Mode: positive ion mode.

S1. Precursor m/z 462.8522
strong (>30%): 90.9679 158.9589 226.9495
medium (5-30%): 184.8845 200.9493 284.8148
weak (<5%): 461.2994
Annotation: Reads as inorganic or metal-containing ion. tR 10.5 min.

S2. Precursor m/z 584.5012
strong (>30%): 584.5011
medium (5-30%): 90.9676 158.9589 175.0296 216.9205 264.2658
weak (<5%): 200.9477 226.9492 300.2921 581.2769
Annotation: Composition C36H67NNaO3+; not identified further. Another ion of the same compound would help confirm this. tR 11.4 min.

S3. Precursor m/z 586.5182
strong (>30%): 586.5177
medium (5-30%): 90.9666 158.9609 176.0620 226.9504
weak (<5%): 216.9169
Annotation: Reads as inorganic or metal-containing ion. tR 11.7 min.

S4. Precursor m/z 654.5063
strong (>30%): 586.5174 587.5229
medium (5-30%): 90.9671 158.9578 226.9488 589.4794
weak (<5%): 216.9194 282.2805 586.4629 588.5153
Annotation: Reads as inorganic or metal-containing ion. tR 11.7 min.

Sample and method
Sample origin: Kyphosus vaigiensis
Instrument: maXis
Preparation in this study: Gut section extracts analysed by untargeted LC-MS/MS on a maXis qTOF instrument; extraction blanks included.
Sample metadata: setting: farmed; treatment: Gracilaria diet; material: pyloric caeca
Dataset: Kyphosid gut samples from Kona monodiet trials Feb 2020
Tags: fish, seaweed, digestion, metabolomics
